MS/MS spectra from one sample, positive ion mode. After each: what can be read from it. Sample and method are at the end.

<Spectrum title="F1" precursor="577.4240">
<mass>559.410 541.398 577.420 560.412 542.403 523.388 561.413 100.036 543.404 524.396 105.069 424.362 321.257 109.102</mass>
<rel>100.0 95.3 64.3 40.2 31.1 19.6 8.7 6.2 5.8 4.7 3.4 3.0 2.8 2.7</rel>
<assignment>"C33H55N2O5+ (H2O lost)" "C33H53N2O4+ (2 H2O lost)" "C33H57N2O6+ (precursor)" "" "" "C33H51N2O3+ (3 H2O lost)" "" "" "" "C30H54NO6+ (C3H3N lost)" "" "" "" ""</assignment>
</Spectrum>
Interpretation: Ion C33H57N2O6+, likely [M+H]+ of C33H56N2O6; structure open. Likely class: Steroids and steroid derivatives. Retention 17.3 min.

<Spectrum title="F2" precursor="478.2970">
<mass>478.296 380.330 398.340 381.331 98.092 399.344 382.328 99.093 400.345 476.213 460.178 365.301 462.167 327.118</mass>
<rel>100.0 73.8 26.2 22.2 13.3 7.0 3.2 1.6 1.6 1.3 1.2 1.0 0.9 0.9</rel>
<assignment>"C27H44NO4S+ (precursor)" "C27H42N+ (H2O4S lost)" "C27H44NO+ (SO3 lost)" "" "" "" "" "" "" "" "" "" "" ""</assignment>
</Spectrum>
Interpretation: Ion formula probably C27H44NO4S+. Likely class: Steroids and steroid derivatives. Retention 12.7 min.

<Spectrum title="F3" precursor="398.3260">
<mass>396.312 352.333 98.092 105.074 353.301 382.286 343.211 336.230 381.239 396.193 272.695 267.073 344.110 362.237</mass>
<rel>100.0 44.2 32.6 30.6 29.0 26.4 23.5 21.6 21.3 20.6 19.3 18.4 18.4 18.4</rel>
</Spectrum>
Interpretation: Ion formula probably C23H44NO4+. This ion alone may not settle the call. Retention 19.7 min.

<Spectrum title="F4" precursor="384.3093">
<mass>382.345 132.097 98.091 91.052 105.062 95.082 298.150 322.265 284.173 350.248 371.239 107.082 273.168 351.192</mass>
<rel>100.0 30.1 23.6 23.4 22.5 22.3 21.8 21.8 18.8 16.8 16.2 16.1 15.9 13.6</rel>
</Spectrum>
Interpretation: Ion formula probably C22H42NO4+. This ion alone may not settle the call. Much of the strong signal is not assigned to this ion. Retention 19.1 min.

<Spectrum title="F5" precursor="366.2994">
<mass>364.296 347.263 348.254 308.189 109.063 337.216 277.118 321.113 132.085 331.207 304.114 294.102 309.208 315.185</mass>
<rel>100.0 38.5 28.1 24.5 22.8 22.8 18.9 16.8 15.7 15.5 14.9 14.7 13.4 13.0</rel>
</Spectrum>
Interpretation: Ion formula probably C22H40NO3+. May be an in-source fragment. Much of the strong signal is not assigned to this ion. Retention 19.1 min.

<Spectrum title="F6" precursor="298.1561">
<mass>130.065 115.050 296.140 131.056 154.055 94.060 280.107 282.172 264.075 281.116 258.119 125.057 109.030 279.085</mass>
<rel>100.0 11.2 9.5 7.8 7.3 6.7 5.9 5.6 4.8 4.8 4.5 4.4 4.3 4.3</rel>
<assignment>"C9H8N+" "C4H7N2O2+" "" "" "" "" "" "" "" "" "C14H16N3O2+ (C3H4 lost)" "" "" ""</assignment>
</Spectrum>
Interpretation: Ion formula probably C17H20N3O2+. Retention 11.3 min.

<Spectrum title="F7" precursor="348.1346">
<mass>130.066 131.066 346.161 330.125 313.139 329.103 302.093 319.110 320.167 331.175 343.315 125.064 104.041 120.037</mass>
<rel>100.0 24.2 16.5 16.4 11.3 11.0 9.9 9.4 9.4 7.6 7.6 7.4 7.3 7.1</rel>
<assignment>"C9H8N+" "" "" "C20H16N3O2+ (H2O lost)" "" "" "C18H12N3O2+ (C2H6O lost)" "" "" "" "" "" "" ""</assignment>
</Spectrum>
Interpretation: Ion C20H18N3O3+, likely [M+H]+ of C20H17N3O3; structure open. A better scan would help confirm this. Retention 9.5 min.

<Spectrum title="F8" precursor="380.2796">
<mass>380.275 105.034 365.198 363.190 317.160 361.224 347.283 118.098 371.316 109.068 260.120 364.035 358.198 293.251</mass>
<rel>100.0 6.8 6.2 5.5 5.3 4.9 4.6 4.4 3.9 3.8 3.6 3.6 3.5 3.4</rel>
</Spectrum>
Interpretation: Ion formula probably C22H38NO4+. Retention 16.1 min.

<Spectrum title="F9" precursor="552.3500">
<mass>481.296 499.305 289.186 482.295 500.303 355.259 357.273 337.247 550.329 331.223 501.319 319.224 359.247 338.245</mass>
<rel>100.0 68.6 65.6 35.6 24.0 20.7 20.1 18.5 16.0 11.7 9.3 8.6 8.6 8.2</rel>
<assignment>"" "" "" "" "" "C22H36NaO2+" "C22H38NaO2+" "" "" "C19H32NaO3+" "" "" "" ""</assignment>
</Spectrum>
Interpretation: Ion formula probably C28H51NNaO8+. This ion alone may not settle the call. Retention 17.8 min.

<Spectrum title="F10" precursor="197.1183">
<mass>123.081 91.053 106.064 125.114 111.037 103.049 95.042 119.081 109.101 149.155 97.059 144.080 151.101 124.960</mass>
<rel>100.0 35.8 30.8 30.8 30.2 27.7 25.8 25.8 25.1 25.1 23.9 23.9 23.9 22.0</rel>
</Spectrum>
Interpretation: Ion formula probably C11H17O3+. Much of the strong signal is not assigned to this ion. Retention 18.5 min.

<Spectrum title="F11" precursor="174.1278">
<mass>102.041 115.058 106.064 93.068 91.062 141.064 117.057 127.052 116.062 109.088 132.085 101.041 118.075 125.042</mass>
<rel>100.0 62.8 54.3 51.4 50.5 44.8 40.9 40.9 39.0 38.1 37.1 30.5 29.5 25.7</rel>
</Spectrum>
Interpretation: Ion C12H16N+, likely [M+H]+ of C12H15N; structure open. Much of the strong signal is not assigned to this ion. Retention 17.7 min.

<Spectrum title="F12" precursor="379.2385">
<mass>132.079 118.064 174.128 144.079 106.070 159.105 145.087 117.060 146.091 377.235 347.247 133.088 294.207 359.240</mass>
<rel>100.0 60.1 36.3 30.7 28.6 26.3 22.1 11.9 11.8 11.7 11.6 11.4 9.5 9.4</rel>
<assignment>"C9H10N+" "C8H8N+" "C12H16N+" "C10H10N+" "" "" "" "" "" "" "" "" "" ""</assignment>
</Spectrum>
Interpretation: Ion formula probably C24H31N2O2+. Retention 17.9 min.

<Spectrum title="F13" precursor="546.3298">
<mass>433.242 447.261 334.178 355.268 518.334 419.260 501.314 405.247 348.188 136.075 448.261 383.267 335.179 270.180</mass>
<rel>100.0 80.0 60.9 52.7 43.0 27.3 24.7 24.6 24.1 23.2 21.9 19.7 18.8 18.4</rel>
<assignment>"" "C23H35N4O5+ (C5H9NO lost)" "C17H24N3O4+" "C18H35N4O3+" "C27H44N5O5+ (CO lost)" "C22H35N4O4+" "" "C21H33N4O4+" "" "C8H10NO+" "C27H34N3O3+ (CH10N2O3 lost)" "" "" "C13H24N3O3+"</assignment>
</Spectrum>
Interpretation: Ion formula probably C28H44N5O6+. Likely class: Carboxylic acids and derivatives. Retention 14.8 min.

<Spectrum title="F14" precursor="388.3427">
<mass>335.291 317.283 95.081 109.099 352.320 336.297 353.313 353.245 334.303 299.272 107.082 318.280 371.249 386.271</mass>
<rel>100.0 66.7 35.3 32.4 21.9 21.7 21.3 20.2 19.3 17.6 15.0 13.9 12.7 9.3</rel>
<assignment>"C22H39O2+ (2 H2O + NH3 lost)" "C22H37O+ (H9NO3 lost)" "" "" "C22H42NO2+ (2 H2O lost)" "" "" "" "" "C22H35+ (H11NO4 lost)" "" "C21H36NO+ (CH10O3 lost)" "" ""</assignment>
</Spectrum>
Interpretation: Ion formula probably C22H46NO4+. Retention 15.7 min.

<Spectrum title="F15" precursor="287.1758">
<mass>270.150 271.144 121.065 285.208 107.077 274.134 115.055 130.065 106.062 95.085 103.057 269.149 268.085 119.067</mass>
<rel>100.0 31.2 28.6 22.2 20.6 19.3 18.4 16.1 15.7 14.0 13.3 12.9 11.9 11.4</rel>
<assignment>"C17H20NO2+ (NH3 lost)" "C16H19N2O2+ (CH4 lost)" "C8H9O+" "" "" "" "C9H7+" "C9H8N+" "" "C7H11+" "" "" "" ""</assignment>
</Spectrum>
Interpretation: Ion formula probably C17H23N2O2+. Retention 11.4 min.

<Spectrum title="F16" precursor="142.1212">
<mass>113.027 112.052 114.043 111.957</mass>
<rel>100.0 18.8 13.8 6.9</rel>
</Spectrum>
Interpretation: Ion formula probably C8H16NO+. Much of the strong signal is not assigned to this ion. Retention 17.8 min.

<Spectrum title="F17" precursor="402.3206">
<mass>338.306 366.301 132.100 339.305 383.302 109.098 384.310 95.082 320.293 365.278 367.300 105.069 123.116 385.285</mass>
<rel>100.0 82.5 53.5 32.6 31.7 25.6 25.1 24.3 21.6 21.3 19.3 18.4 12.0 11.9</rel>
<assignment>"C21H40NO2+ (CH2O2 + H2O lost)" "C22H40NO3+ (2 H2O lost)" "C6H14NO2+" "" "" "" "C22H42NO4+ (H2O lost)" "" "C21H38NO+ (CH6O4 lost)" "" "" "C8H9+" "C9H15+" ""</assignment>
</Spectrum>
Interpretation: Ion formula probably C22H44NO5+. Retention 19.1 min.

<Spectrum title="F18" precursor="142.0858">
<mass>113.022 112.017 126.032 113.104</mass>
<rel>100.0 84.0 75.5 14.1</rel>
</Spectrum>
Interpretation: Ion formula probably C7H12NO2+. Much of the strong signal is not assigned to this ion. Retention 10.3 min.

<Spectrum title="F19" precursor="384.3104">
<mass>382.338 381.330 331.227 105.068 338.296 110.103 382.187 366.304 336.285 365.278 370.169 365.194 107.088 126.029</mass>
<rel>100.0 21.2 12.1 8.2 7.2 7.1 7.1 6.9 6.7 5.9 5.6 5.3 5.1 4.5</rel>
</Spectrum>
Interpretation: Ion formula probably C22H42NO4+. This ion alone may not settle the call. Much of the strong signal is not assigned to this ion. Retention 18.5 min.

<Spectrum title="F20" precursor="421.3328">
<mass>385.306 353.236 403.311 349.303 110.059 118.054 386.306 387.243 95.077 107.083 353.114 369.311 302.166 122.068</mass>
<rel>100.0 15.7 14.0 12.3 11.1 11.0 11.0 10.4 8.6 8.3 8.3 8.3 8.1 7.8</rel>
<assignment>"C26H41O2+ (2 H2O lost)" "" "" "" "" "" "" "" "" "" "" "" "" ""</assignment>
</Spectrum>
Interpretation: Ion formula probably C26H45O4+. Retention 16.0 min.
Ranked candidates for C26H44O4 [M+H]+: Obeticholic acid, CCC1C(O)C2C3CCC(C(C)CCC(=O)O)C3(C)CCC2C2(C)CCC(O)CC12 0.26; CCOC(=O)CCC(C)C1CCC2C3CCC4CC(O)CCC4(C)C3CC(O)C12C 0.07; CCOC(=O)CCC(C)C1CCC2C3C(O)CC4CC(O)CCC4(C)C3CCC12C 0.06; COC(=O)CCC(C)C1CCC2C3C(CCC12C)C1(C)CCC(O)CC1CC3(C)O 0.05; not listed 0.56

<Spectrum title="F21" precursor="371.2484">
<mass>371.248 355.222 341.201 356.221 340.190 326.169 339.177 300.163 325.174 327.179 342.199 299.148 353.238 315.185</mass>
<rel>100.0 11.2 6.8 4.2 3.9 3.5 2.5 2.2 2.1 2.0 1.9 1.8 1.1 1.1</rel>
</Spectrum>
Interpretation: Ion formula probably C26H31N2+. Retention 18.3 min.

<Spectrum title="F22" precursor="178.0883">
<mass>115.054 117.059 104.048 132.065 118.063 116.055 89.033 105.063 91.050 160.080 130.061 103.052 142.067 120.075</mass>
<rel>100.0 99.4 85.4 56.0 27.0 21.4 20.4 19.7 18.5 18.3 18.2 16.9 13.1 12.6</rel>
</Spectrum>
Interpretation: Ion C10H12NO2+, likely [M+H]+ of C10H11NO2; structure open. Much of the strong signal is not assigned to this ion. Retention 7.6 min.

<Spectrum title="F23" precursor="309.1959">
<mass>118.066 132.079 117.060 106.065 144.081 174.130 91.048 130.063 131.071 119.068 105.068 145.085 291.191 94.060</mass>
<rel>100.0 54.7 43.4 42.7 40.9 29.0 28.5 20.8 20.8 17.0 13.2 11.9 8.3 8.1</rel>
<assignment>"C8H8N+" "C9H10N+" "" "C7H8N+" "C10H10N+" "" "" "C9H8N+" "" "" "C8H9+" "" "" ""</assignment>
</Spectrum>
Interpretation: Ion formula probably C20H25N2O+. Retention 14.6 min.

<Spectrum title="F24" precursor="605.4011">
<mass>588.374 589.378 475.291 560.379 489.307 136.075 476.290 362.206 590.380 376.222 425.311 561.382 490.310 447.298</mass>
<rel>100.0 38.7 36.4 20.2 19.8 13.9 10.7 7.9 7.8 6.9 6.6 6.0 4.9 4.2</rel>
<assignment>"C31H50N5O6+ (NH3 lost)" "" "" "C30H50N5O5+ (CH3NO lost)" "C26H41N4O5+" "C8H10NO+" "C29H38N3O3+" "C19H28N3O4+" "" "C20H30N3O4+" "" "" "" ""</assignment>
</Spectrum>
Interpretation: Ion formula probably C31H53N6O6+. Retention 17.3 min.

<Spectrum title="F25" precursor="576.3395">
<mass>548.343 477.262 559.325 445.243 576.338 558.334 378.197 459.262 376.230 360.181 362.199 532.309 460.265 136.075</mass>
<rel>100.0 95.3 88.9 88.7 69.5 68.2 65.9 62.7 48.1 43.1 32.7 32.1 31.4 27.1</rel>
<assignment>"C28H46N5O6+ (CO lost)" "C25H37N2O7+ (C4H9N3 lost)" "" "" "C29H46N5O7+ (precursor)" "" "" "C24H35N4O5+" "" "C20H26NO5+" "C14H28N5O6+" "C27H42N5O6+ (C2H4O lost)" "" "C8H10NO+"</assignment>
</Spectrum>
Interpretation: Ion formula probably C29H46N5O7+. Retention 12.7 min.

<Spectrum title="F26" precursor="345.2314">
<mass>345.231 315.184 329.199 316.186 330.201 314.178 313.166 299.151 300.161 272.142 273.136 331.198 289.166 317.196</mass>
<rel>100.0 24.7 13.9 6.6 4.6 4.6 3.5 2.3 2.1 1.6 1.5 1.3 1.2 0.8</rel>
<assignment>"C24H29N2+ (precursor)" "C22H23N2+ (C2H6 lost)" "C23H25N2+ (CH4 lost)" "" "" "" "" "" "" "C20H18N+ (C4H11N lost)" "C19H17N2+ (C5H12 lost)" "" "C20H21N2+ (C4H8 lost)" ""</assignment>
</Spectrum>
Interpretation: Ion formula probably C24H29N2+. Retention 12.8 min.
Ranked candidates for C24H28N2 [M+H]+: CC1=CC(C)(C)Nc2ccc(-c3ccc4c(c3)C(C)=CC(C)(C)N4)cc21 0.06; 2-tert-butyl-6-[3-(6-tert-butyl-2-pyridinyl)phenyl]pyridine, CC(C)(C)c1cccc(-c2cccc(-c3cccc(C(C)(C)C)n3)c2)n1 0.04; not listed 0.90

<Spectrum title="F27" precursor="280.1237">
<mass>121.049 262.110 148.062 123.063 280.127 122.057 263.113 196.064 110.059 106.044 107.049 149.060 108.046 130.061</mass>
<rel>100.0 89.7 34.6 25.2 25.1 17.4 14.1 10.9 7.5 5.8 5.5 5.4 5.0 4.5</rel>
<assignment>"C5H5N4+" "C12H16N5S+ (H2O lost)" "C6H6N5+" "" "" "" "" "C7H10N5S+ (C5H8O lost)" "C6H8NO+" "" "C7H7O+" "" "" ""</assignment>
</Spectrum>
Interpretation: Ion C12H18N5OS+, likely [M+H]+ of C12H17N5OS; structure open. Retention 11.2 min.
Ranked candidates for C12H17N5OS [M+H]+: CSc1nc(NCC=C(C)CO)c2c(ncn2C)n1 0.13; not listed 0.87

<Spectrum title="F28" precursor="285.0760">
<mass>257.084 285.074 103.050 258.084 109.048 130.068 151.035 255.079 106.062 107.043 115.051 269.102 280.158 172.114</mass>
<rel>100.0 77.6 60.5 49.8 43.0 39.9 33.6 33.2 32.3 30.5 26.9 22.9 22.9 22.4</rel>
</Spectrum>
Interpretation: Ion formula probably C16H13O5+. Much of the strong signal is not assigned to this ion. Retention 15.4 min.

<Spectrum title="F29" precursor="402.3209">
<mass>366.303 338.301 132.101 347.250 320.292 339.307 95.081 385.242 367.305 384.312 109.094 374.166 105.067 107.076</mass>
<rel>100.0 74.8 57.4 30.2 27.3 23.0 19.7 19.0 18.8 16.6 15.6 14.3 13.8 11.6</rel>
<assignment>"C22H40NO3+ (2 H2O lost)" "C21H40NO2+ (CH2O2 + H2O lost)" "C6H14NO2+" "" "C21H38NO+ (CH6O4 lost)" "" "" "" "" "C22H42NO4+ (H2O lost)" "" "" "" ""</assignment>
</Spectrum>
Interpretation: Ion formula probably C22H44NO5+. Retention 18.4 min.

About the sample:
Organism: Bacteria (unidentified marine isolate)
Instrument: micrOTOF-Q II
Study design: Marine bacteria isolates were grown in A1 liquid medium and extracted with ethyl acetate for molecular networking. Isolates are annotated with insecticidal and cytotoxic activity and origin.
Material: bacterial culture extract
Medium: A1 liquid medium
Extract: ethyl acetate
Insecticidal activity class: C
Method: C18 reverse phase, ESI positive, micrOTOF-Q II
Setting: cnidarian-associated
Study: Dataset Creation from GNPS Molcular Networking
